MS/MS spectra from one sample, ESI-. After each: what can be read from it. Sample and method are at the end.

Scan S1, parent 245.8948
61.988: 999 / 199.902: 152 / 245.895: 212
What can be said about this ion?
Likely inorganic or metal-containing ion. This scan alone may not settle the call. Confidence 0.78.

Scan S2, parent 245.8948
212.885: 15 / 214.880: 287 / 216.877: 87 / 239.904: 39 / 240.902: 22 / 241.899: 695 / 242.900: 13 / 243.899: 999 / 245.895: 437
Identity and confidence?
Likely inorganic or metal-containing ion. Confidence 0.80.

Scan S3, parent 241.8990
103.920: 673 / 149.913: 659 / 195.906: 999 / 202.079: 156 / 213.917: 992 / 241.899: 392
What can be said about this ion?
Likely inorganic or metal-containing ion. Confidence 0.80.

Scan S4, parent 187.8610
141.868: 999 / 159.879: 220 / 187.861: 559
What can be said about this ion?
Likely inorganic or metal-containing ion. Confidence 0.80.

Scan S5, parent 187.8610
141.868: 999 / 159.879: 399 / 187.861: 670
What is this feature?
Likely inorganic or metal-containing ion. Confidence 0.80.

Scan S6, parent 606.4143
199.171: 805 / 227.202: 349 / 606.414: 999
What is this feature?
Likely the lipid PE 26:0 (C31H62NO8P, [M-H]-). Confidence 0.84.
Assigned peaks: 199.171 = C12H23O2-; 227.202 = C14H27O2-; 606.414 = C31H61NO8P- precursor

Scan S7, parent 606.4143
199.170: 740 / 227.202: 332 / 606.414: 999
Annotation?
Likely the lipid PE 26:0 (C31H62NO8P, [M-H]-). Confidence 0.84.
Assigned peaks: 199.170 = C12H23O2-; 227.202 = C14H27O2-; 606.414 = C31H61NO8P- precursor

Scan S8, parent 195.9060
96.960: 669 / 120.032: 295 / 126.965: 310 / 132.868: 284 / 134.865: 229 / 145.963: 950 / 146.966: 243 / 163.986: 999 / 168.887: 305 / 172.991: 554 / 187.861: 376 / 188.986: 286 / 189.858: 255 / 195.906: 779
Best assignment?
Likely inorganic or metal-containing ion. Confidence 0.80.

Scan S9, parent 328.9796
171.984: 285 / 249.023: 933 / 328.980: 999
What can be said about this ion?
Ion C12H9O7S2-, likely [M-H]- of C12H10O7S2; structure open. Confidence 1.00.
Possible structures for C12H10O7S2 [M-H]- (probability): 4-(4-sulfophenoxy)benzenesulfonic acid, O=S(=O)(O)c1ccc(Oc2ccc(S(=O)(=O)O)cc2)cc1, p=0.46; something else, p=0.54
Assigned peaks: 171.984 = C6H4O4S-•; 249.023 = C12H9O4S-; 328.980 = C12H9O7S2- precursor

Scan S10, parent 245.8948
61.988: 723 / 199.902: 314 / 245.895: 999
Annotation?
Likely inorganic or metal-containing ion. This scan alone may not settle the call. Confidence 0.78.

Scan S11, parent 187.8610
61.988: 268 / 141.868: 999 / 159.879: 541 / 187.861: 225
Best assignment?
Likely inorganic or metal-containing ion. Confidence 0.80.

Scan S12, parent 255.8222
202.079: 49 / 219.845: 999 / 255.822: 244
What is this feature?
Likely inorganic or metal-containing ion. This scan alone may not settle the call. Confidence 0.78.

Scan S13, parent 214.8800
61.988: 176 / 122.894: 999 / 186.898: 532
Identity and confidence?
Likely inorganic or metal-containing ion. Confidence 0.80.

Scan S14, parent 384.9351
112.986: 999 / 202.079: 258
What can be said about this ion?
Likely salt cluster ion: C6O6F9Na2-. This scan alone may not settle the call. Confidence 0.94.

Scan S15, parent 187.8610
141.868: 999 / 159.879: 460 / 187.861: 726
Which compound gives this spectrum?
Likely inorganic or metal-containing ion. Confidence 0.80.

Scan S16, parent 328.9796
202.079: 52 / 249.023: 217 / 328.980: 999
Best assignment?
Ion C12H9O7S2-, likely [M-H]- of C12H10O7S2; structure open. Confidence 0.98.
Possible structures for C12H10O7S2 [M-H]- (probability): 4-(4-sulfophenoxy)benzenesulfonic acid, O=S(=O)(O)c1ccc(Oc2ccc(S(=O)(=O)O)cc2)cc1, p=0.24; 4-hydroxy-3-(4-sulfophenyl)benzenesulfonic acid, O=S(=O)(O)c1ccc(-c2cc(S(=O)(=O)O)ccc2O)cc1, p=0.04; 2-hydroxy-5-phenylbenzene-1,3-disulfonic acid, O=S(=O)(O)c1cc(-c2ccccc2)cc(S(=O)(=O)O)c1O, p=0.04; something else, p=0.68
Assigned peaks: 249.023 = C12H9O4S-; 328.980 = C12H9O7S2- precursor

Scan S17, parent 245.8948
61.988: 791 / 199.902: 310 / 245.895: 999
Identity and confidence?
Likely inorganic or metal-containing ion. This scan alone may not settle the call. Confidence 0.78.

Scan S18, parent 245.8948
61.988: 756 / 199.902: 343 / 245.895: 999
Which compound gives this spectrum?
Likely inorganic or metal-containing ion. This scan alone may not settle the call. Confidence 0.78.

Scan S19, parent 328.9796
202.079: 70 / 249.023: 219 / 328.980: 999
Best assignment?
Ion C12H9O7S2-, likely [M-H]- of C12H10O7S2; structure open. Confidence 0.98.
Possible structures for C12H10O7S2 [M-H]- (probability): 4-(4-sulfophenoxy)benzenesulfonic acid, O=S(=O)(O)c1ccc(Oc2ccc(S(=O)(=O)O)cc2)cc1, p=0.24; 4-hydroxy-3-(4-sulfophenyl)benzenesulfonic acid, O=S(=O)(O)c1ccc(-c2cc(S(=O)(=O)O)ccc2O)cc1, p=0.04; 2-hydroxy-5-phenylbenzene-1,3-disulfonic acid, O=S(=O)(O)c1cc(-c2ccccc2)cc(S(=O)(=O)O)c1O, p=0.04; something else, p=0.68
Assigned peaks: 249.023 = C12H9O4S-; 328.980 = C12H9O7S2- precursor

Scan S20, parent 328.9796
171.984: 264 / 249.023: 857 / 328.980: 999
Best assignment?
Ion C12H9O7S2-, likely [M-H]- of C12H10O7S2; structure open. Confidence 1.00.
Possible structures for C12H10O7S2 [M-H]- (probability): 4-(4-sulfophenoxy)benzenesulfonic acid, O=S(=O)(O)c1ccc(Oc2ccc(S(=O)(=O)O)cc2)cc1, p=0.46; something else, p=0.54
Assigned peaks: 171.984 = C6H4O4S-•; 249.023 = C12H9O4S-; 328.980 = C12H9O7S2- precursor

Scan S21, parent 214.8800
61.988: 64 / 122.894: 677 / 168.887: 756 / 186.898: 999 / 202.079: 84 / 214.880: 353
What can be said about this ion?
Likely inorganic or metal-containing ion. Confidence 0.80.

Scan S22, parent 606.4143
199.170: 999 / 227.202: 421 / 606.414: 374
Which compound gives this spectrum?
Likely the lipid PE 26:0 (C31H62NO8P, [M-H]-). Confidence 0.84.
Assigned peaks: 199.170 = C12H23O2-; 227.202 = C14H27O2-; 606.414 = C31H61NO8P- precursor

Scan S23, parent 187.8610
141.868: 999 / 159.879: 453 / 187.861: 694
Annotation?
Likely inorganic or metal-containing ion. Confidence 0.80.

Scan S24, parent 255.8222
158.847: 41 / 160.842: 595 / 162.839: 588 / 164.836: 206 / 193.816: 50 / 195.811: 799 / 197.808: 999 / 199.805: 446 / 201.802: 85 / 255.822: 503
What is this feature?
Likely inorganic or metal-containing ion. Confidence 0.65.

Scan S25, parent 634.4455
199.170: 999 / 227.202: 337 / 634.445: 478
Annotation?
Ion C33H65NO8P-, likely [M-H]- of C33H66NO8P; structure open. Likely class: Glycerophospholipids. Confidence 0.99.
Possible structures for C33H66NO8P [M-H]- (probability): CCCCCCCCCCCCCC(=O)OC(COC(=O)CCCCCCCCCCC)COP(=O)(O)OCCN(C)C (in silico), p=0.06; CCCCCCCCCCCCCC(=O)OCC(COP(=O)(O)OCCN(C)C)OC(=O)CCCCCCCCCCC (in silico), p=0.04; something else, p=0.90
Assigned peaks: 199.170 = C12H23O2-; 227.202 = C14H27O2-; 634.445 = C33H65NO8P- precursor

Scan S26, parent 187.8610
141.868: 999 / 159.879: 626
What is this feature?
Likely inorganic or metal-containing ion. Confidence 0.80.
